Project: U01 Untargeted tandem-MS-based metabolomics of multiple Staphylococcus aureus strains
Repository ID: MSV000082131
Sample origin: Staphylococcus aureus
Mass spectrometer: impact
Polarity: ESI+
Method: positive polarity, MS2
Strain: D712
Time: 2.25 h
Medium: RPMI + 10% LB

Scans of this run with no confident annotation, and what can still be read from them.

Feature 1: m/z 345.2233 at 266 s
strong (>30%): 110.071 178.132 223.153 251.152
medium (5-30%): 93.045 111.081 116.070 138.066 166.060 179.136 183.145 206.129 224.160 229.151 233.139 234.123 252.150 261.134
By mass alone: 116.070 C5H10NO2+. Formula: undetermined. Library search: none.

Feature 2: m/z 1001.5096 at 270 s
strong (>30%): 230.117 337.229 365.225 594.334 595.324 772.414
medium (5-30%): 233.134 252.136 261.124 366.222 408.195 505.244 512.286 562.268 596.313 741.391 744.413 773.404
Ion formula probably C50H69N10O12+. A better scan would help confirm this. Estimated probability 0.79.
Possible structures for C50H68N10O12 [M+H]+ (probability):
  CCC(C)C(NC(=O)C1CCCN1C(=O)CNC(=O)C1CCCN1C(=O)C(Cc1ccccc1)NC(=O)C1CCCN1C(=O)C(N)Cc1ccc(O)cc1)C(=O)N1CCCC1C(=O)NC(CC(N)=O)C(=O)O 0.27
  something else 0.73
Annotated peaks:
  230.117 = C14H16NO2+
  233.134 = C7H17N6O3+

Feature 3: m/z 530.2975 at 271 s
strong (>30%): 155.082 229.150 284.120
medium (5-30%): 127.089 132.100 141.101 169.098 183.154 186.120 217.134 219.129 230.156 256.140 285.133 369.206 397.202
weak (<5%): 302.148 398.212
[M+H]+ of C27H39N5O6; a weak lead is CCC(C)C(NC(=O)C1CCCN1C(=O)C(Cc1ccccc1)NC(=O)C1CCCN1C(=O)CN)C(=O)O or something close to it. Estimated probability 0.51.
Possible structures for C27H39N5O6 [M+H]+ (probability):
  CCC(C)C(NC(=O)C1CCCN1C(=O)C(Cc1ccccc1)NC(=O)C1CCCN1C(=O)CN)C(=O)O 0.29
  CC(C)CC(NC(=O)C1CCCN1C(=O)C(Cc1ccccc1)NC(=O)C1CCCN1C(=O)CN)C(=O)O 0.17
  something else 0.54
Annotated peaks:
  141.101 = C7H13N2O+
  155.082 = C7H11N2O2+
  217.134 = C13H17N2O+
  284.120 = C12H18N3O5+
  302.148 = C16H20N3O3+

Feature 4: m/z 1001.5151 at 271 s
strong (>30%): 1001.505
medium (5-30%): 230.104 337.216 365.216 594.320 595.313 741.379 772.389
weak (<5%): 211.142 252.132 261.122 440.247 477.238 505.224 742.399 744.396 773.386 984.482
C50H69N10O12+; most likely C50H68N10O12 as [M+H]+. No structure assigned. A better scan would help confirm this. Estimated probability 0.87.
Possible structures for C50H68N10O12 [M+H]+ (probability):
  CCC(C)C(NC(=O)C1CCCN1C(=O)CNC(=O)C1CCCN1C(=O)C(Cc1ccccc1)NC(=O)C1CCCN1C(=O)C(N)Cc1ccc(O)cc1)C(=O)N1CCCC1C(=O)NC(CC(N)=O)C(=O)O 0.31
  something else 0.69
Annotated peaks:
  261.122 = C14H17N2O3+
  984.482 = C50H66N9O12+
  1001.505 = C50H69N10O12+ (precursor)

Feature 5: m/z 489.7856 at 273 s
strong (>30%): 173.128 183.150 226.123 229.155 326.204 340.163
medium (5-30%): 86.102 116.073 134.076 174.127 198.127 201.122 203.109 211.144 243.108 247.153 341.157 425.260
By mass alone: 174.127 C12H16N+. Formula: undetermined. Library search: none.

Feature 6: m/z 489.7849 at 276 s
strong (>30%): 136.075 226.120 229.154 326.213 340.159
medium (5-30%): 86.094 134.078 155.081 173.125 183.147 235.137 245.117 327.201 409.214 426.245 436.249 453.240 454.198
Formula: undetermined. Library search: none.

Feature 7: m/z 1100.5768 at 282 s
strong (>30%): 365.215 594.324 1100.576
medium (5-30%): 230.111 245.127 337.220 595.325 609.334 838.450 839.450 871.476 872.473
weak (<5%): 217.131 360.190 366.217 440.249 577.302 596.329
Composition C55H78N11O13+; not identified further. Class: Carboxylic acids and derivatives. Estimated probability 0.98.

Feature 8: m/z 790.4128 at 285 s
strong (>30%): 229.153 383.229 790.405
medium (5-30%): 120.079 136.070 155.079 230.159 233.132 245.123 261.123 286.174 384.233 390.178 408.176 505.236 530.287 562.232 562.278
[M+H]+ of C41H55N7O9; a weak lead is CCC(C)C(NC(=O)C1CCCN1C(=O)CNC(=O)C1CCCN1C(=O)C(Cc1ccccc1)NC(=O)C1CCCN1C(=O)C(N)Cc1ccc(O)cc1)C(=O)O or something close to it. Estimated probability 0.70.
Possible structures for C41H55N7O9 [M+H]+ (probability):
  CCC(C)C(NC(=O)C1CCCN1C(=O)CNC(=O)C1CCCN1C(=O)C(Cc1ccccc1)NC(=O)C1CCCN1C(=O)C(N)Cc1ccc(O)cc1)C(=O)O 0.70
  something else 0.30
Annotated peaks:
  120.079 = C8H10N+
  229.153 = C11H21N2O3+
  233.132 = C18H17+
  245.123 = C9H17N4O4+
  261.123 = C14H17N2O3+
  562.232 = C29H32N5O7+
  790.405 = C41H56N7O9+ (precursor)

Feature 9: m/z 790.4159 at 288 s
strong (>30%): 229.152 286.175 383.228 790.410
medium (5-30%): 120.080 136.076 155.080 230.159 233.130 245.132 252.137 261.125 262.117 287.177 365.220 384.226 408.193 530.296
Likely CCC(C)C(NC(=O)C1CCCN1C(=O)CNC(=O)C1CCCN1C(=O)C(Cc1ccccc1)NC(=O)C1CCCN1C(=O)C(N)Cc1ccc(O)cc1)C(=O)O or a close isomer (C41H55N7O9, [M+H]+). Estimated probability 0.70.
Possible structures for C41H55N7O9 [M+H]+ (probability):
  CCC(C)C(NC(=O)C1CCCN1C(=O)CNC(=O)C1CCCN1C(=O)C(Cc1ccccc1)NC(=O)C1CCCN1C(=O)C(N)Cc1ccc(O)cc1)C(=O)O 0.70
  something else 0.30
Annotated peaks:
  120.080 = C8H10N+
  136.076 = C8H10NO+
  155.080 = C7H11N2O2+
  229.152 = C11H21N2O3+
  230.159 = C9H20N5O2+
  233.130 = C18H17+
  245.132 = C19H17+
  252.137 = C17H18NO+
  261.125 = C19H17O+
  262.117 = C13H16N3O3+
  365.220 = C23H29N2O2+
  384.226 = C22H30N3O3+
  790.410 = C41H56N7O9+ (precursor)

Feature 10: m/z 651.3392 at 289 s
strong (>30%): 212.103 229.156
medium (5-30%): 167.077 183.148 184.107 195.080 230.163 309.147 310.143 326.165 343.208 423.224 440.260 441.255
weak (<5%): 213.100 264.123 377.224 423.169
C30H47N6O10+; most likely C30H46N6O10 as [M+H]+. No structure assigned. A better scan would help confirm this. Estimated probability 0.79.
Annotated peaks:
  183.148 = C10H19N2O+
  184.107 = C8H14N3O2+
  195.080 = C14H11O+
  212.103 = C9H14N3O3+
  213.100 = C13H13N2O+
  230.163 = C14H20N3+
  310.143 = C19H20NO3+

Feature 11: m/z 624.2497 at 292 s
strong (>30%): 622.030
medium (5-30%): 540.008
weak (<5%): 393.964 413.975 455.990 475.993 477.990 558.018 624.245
Ion formula probably C29H39N5NaO7S+. Another ion of the same compound would help confirm this. Some main peaks are unassigned, so the spectrum may be mixed.

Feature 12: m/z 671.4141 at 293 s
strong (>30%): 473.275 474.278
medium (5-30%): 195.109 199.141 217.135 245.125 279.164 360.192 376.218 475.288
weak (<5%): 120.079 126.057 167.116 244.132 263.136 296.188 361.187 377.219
[M+H]+ of C35H54N6O7; a weak lead is CC(C)CC(NC(=O)C(Cc1ccccc1)NC(=O)C1CCCN1C(=O)C1CCCN1C(=O)C(NC(=O)C(N)C(C)C)C(C)C)C(=O)O or something close to it. Class: Polypeptides. Estimated probability 0.57.
Possible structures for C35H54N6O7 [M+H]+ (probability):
  CC(C)CC(NC(=O)C(Cc1ccccc1)NC(=O)C1CCCN1C(=O)C1CCCN1C(=O)C(NC(=O)C(N)C(C)C)C(C)C)C(=O)O 0.57
  CCC(C)C(NC(=O)C(Cc1ccccc1)NC(=O)C1CCCN1C(=O)C1CCCN1C(=O)C(NC(=O)C(N)C(C)C)C(C)C)C(=O)O (in silico) 0.05
  something else 0.38
Annotated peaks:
  120.079 = C8H10N+
  167.116 = C9H15N2O+
  195.109 = C5H15N4O4+
  279.164 = C10H23N4O5+
  473.275 = C25H37N4O5+

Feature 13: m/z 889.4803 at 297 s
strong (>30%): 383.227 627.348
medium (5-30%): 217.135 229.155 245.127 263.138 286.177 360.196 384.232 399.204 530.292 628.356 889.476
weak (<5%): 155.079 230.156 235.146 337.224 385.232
[M+H]+ of C46H64N8O10; a weak lead is CCC(C)C(NC(=O)C1CCCN1C(=O)CNC(=O)C1CCCN1C(=O)C(Cc1ccccc1)NC(=O)C1CCCN1C(=O)C(Cc1ccc(O)cc1)NC(=O)C(N)C(C)C)C(=O)O or something close to it. Estimated probability 0.51.
Possible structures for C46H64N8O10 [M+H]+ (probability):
  CCC(C)C(NC(=O)C1CCCN1C(=O)CNC(=O)C1CCCN1C(=O)C(Cc1ccccc1)NC(=O)C1CCCN1C(=O)C(Cc1ccc(O)cc1)NC(=O)C(N)C(C)C)C(=O)O 0.38
  something else 0.62
Annotated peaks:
  229.155 = C11H21N2O3+
  245.127 = C14H17N2O2+
  263.138 = C14H19N2O3+
  889.476 = C46H65N8O10+ (precursor)

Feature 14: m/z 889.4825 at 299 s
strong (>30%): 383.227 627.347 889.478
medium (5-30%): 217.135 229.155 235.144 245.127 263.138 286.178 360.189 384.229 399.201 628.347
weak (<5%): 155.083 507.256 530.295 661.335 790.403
[M+H]+ of C46H64N8O10; a weak lead is CCC(C)C(NC(=O)C1CCCN1C(=O)CNC(=O)C1CCCN1C(=O)C(Cc1ccccc1)NC(=O)C1CCCN1C(=O)C(Cc1ccc(O)cc1)NC(=O)C(N)C(C)C)C(=O)O or something close to it. Estimated probability 0.51.
Possible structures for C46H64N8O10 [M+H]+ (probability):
  CCC(C)C(NC(=O)C1CCCN1C(=O)CNC(=O)C1CCCN1C(=O)C(Cc1ccccc1)NC(=O)C1CCCN1C(=O)C(Cc1ccc(O)cc1)NC(=O)C(N)C(C)C)C(=O)O 0.38
  something else 0.62
Annotated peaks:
  229.155 = C11H21N2O3+
  235.144 = C13H19N2O2+
  245.127 = C14H17N2O2+
  263.138 = C14H19N2O3+
  889.478 = C46H65N8O10+ (precursor)

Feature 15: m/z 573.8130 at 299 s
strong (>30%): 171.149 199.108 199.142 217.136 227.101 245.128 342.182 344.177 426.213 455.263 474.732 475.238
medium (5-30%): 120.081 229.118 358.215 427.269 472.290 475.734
By mass alone: 171.149 C9H19N2O+, 120.081 C8H10N+. Formula: undetermined. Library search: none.

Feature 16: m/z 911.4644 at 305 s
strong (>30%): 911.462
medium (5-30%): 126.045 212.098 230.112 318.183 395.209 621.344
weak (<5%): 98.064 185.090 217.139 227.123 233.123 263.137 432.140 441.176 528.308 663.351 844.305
C46H64N8NaO10+; most likely C46H64N8O10 as [M+Na]+. No structure assigned. Another ion of the same compound would help confirm this. Estimated probability 0.87.

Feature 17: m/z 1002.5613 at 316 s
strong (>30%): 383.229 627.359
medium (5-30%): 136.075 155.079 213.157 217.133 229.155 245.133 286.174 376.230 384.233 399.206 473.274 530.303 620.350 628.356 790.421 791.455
C52H76N9O11+; most likely C52H75N9O11 as [M+H]+. No structure assigned. Estimated probability 0.87.
Annotated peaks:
  136.075 = C8H10NO+
  217.133 = C13H17N2O+

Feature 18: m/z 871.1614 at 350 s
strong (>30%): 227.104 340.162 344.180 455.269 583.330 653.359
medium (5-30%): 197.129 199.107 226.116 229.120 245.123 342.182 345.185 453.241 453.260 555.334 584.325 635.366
Formula: undetermined. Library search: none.

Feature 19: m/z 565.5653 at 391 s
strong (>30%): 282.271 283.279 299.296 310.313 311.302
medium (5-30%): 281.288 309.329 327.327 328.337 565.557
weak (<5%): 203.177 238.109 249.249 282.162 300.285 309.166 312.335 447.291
Composition C36H73N2O2+; not identified further. A better scan would help confirm this.

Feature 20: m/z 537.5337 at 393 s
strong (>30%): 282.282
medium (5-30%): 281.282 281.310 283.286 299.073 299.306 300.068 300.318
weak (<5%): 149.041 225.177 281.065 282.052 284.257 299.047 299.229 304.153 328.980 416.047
Ion formula probably C34H69N2O2+.

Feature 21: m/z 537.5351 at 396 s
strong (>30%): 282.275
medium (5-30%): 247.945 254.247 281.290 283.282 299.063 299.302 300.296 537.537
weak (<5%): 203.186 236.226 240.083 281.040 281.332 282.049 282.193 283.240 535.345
Composition C34H69N2O2+; not identified further. A better scan would help confirm this. Some main peaks are unassigned, so the spectrum may be mixed.

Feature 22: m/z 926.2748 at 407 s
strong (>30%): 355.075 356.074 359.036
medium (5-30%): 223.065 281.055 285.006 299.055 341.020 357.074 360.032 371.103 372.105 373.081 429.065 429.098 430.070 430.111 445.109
Likely siloxane background ion. A better scan would help confirm this. Estimated probability 0.91.
